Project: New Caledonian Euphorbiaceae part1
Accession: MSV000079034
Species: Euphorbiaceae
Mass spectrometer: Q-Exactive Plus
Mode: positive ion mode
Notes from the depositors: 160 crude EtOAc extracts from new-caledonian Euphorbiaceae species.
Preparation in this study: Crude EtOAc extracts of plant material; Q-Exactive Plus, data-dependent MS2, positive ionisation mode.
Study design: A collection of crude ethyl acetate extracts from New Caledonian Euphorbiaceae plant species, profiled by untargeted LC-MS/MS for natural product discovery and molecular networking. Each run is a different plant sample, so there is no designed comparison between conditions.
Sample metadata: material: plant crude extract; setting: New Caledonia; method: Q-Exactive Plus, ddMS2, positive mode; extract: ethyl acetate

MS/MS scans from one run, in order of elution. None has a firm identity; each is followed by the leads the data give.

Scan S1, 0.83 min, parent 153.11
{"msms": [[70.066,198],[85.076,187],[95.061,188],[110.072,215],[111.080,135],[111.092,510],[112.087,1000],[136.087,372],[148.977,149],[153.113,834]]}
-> Small ions: 85.076 C4H9N2+, 70.066 C4H8N+.

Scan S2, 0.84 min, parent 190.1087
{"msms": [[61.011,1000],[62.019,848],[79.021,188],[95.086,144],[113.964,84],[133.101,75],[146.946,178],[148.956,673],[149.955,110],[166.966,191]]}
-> Unassigned.

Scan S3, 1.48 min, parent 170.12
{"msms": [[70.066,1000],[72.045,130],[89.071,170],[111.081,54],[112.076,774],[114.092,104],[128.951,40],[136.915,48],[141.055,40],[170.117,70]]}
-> Small ions: 72.045 C3H6NO+, 70.066 C4H8N+.

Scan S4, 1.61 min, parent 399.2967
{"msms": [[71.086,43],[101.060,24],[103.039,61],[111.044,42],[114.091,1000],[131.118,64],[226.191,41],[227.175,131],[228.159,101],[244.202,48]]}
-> Small ions: 103.039 C4H7O3+.

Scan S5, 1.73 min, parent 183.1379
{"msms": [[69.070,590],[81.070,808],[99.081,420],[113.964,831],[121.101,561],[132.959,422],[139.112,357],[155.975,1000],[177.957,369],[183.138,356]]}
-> Small ions: 99.081 C6H11O+, 81.070 C6H9+, 69.070 C5H9+.

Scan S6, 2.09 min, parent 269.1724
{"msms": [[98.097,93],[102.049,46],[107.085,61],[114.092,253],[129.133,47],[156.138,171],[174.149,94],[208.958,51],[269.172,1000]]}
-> Small ions: 98.097 C6H12N+.

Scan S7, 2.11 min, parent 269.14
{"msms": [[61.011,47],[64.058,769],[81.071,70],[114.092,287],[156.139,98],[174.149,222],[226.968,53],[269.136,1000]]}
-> Small ions: 114.092 C6H12NO+, 81.071 C6H9+.

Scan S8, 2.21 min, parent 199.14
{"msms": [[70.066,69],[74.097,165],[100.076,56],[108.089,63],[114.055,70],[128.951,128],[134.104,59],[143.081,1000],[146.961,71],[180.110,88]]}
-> Unassigned.

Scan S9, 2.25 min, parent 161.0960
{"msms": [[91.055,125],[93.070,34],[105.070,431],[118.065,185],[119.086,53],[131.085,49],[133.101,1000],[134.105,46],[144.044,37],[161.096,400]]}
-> Small ions: 119.086 C9H11+, 118.065 C8H8N+, 105.070 C8H9+, 91.055 C7H7+.

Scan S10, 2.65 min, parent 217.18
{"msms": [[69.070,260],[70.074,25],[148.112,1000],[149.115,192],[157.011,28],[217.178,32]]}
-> Small ions: 69.070 C5H9+.

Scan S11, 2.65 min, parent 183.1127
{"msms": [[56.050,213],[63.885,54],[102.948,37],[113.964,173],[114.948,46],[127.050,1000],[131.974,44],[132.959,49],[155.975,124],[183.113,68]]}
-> Small ions: 127.050 C5H7N2O2+, 56.050 C3H6N+.

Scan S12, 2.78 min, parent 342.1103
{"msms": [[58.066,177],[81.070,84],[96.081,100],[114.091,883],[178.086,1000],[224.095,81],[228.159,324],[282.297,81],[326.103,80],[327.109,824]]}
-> Small ions: 96.081 C6H10N+, 81.070 C6H9+, 58.066 C3H8N+.

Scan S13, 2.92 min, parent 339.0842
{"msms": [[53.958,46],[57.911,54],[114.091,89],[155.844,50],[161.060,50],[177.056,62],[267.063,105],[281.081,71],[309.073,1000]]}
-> No confident match or formula.

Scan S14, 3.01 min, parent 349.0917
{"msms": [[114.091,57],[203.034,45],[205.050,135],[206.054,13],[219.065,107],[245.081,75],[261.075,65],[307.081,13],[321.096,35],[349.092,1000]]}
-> No annotation.

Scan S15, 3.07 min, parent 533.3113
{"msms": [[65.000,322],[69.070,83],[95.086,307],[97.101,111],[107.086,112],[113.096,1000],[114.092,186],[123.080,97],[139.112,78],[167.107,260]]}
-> Small ions: 114.092 C6H12NO+, 107.086 C8H11+, 97.101 C7H13+, 95.086 C7H11+, 69.070 C5H9+.
